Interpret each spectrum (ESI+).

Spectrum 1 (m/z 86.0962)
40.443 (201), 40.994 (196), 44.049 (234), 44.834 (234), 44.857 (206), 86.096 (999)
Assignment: Ion formula C5H12N+; adduct and structure open. This scan alone may not settle the call. It comes off at 724 s. Collision energy 50.

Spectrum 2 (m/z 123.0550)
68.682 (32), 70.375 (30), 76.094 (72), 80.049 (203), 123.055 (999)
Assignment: Likely formula C6H6N2O ([M+H]+, ion C6H7N2O+). This scan alone may not settle the call. It comes off at 727 s. Collision energy 50.
Chance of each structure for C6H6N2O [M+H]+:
  Nicotinamide, NC(=O)c1cccnc1: 0.39
  Isonicotinamide, NC(=O)c1ccncc1: 0.06
  none of these: 0.55
Peak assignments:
  80.049: C5H6N+ (HNCO lost)
  123.055: C6H7N2O+ (precursor)

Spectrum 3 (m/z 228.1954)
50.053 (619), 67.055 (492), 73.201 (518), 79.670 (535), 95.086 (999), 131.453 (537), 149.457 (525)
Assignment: Ion formula C13H26NO2+; adduct and structure open. Much of the strong signal is not assigned to this ion. It comes off at 730 s. Collision energy 50.

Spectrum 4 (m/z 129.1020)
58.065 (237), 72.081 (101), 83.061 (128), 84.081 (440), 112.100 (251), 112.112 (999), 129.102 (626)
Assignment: Ion formula C6H13N2O+; adduct and structure open. The spectrum may be mixed. It comes off at 729 s. Collision energy 50.
Chance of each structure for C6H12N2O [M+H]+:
  1-oxido-4-aza-1-azoniabicyclo[2.2.2]octane, [O-][N+]12CCN(CC1)CC2: 0.21
  6-hydroxy-1,6-diazabicyclo[3.2.1]octane, ON1CN2CCCC1C2: 0.04
  none of these: 0.75
Peak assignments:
  58.065: C3H8N+ (C3H5NO lost)
  72.081: C4H10N+ (C2H3NO lost)
  83.061: C4H7N2+ (C2H6O lost)
  84.081: C5H10N+ (CH3NO lost)
  129.102: C6H13N2O+ (precursor)

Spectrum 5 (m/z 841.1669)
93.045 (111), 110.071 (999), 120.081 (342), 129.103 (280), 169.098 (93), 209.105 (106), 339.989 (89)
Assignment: Small ions: 120.081 C8H10N+, 110.071 C5H8N3+, 93.045 C5H5N2+. Formula: undetermined. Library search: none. The spectrum may be mixed. It comes off at 724 s. Collision energy 50.

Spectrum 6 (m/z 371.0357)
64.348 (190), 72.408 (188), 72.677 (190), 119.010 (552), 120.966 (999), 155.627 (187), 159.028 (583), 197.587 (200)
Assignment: Likely Inosine-5'-monophosphate, O=c1nc[nH]c2c1ncn2C1OC(COP(=O)(O)O)C(O)C1O (C10H13N4O8P, [M+Na]+). Much of the strong signal is not assigned to this ion. It comes off at 729 s. Collision energy 50.

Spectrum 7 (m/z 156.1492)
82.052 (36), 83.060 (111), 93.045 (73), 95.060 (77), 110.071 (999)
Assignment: Ion formula probably C8H18N3+. Much of the strong signal is not assigned to this ion. The spectrum may be mixed. It comes off at 726 s. Collision energy 50.

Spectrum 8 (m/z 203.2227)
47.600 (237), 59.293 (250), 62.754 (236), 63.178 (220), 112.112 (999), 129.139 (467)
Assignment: Ion formula C10H27N4+; adduct and structure open. Much of the strong signal is not assigned to this ion. It comes off at 727 s. Collision energy 50.

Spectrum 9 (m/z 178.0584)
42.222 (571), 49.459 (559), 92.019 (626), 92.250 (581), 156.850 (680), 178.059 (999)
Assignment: Ion formula C6H9N3NaO2+; adduct and structure open. Another ion of the same compound would help confirm this. Much of the strong signal is not assigned to this ion. It comes off at 725 s. Collision energy 50.

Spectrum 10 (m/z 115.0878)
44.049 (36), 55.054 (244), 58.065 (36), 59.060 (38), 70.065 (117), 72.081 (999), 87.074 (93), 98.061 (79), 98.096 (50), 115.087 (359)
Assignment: Small ions: 72.081 C4H10N+, 70.065 C4H8N+, 55.054 C4H7+. Formula: undetermined. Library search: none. The spectrum may be mixed. It comes off at 725 s. Collision energy 50.

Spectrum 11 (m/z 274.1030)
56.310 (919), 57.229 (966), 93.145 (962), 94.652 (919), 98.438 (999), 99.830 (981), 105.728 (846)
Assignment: Ion formula C10H16N3O6+; adduct and structure open. This scan alone may not settle the call. Much of the strong signal is not assigned to this ion. It comes off at 729 s. Collision energy 50.

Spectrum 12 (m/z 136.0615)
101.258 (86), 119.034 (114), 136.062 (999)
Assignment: Ion formula C5H6N5+; adduct and structure open. This scan alone may not settle the call. It comes off at 725 s. Collision energy 50.
Peak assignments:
  119.034: C5H3N4+ (NH3 lost)
  136.062: C5H6N5+ (precursor)

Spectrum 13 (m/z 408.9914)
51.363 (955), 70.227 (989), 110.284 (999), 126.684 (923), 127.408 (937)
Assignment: Ion formula C10H12KN4NaO8P+; adduct and structure open. Another ion of the same compound would help confirm this. Much of the strong signal is not assigned to this ion. It comes off at 725 s. Collision energy 50.

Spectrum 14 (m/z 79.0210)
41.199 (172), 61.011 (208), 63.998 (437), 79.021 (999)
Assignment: C2H6OS, seen as [M+H]+; assigned to Dimethyl sulfoxide, C[S+](C)[O-]. It comes off at 725 s. Collision energy 50.
Chance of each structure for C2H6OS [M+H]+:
  Dimethyl sulfoxide, C[S+](C)[O-]: 0.90
  none of these: 0.10
Peak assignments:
  61.011: C2H5S+ (H2O lost)
  79.021: C2H7OS+ (precursor)

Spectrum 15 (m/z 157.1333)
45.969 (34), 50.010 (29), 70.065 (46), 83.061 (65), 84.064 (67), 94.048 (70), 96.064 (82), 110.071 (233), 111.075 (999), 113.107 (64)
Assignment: Ion formula probably C8H17N2O+. This scan alone may not settle the call. Much of the strong signal is not assigned to this ion. The spectrum may be mixed. It comes off at 726 s. Collision energy 50.

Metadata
Sample origin: Homo sapiens (uninfected)
MS platform: Thermo Orbitrap Exploris 240
Material: red blood cells
Health: uninfected
Time: 12 h
Treatment: vehicle (DMSO)
This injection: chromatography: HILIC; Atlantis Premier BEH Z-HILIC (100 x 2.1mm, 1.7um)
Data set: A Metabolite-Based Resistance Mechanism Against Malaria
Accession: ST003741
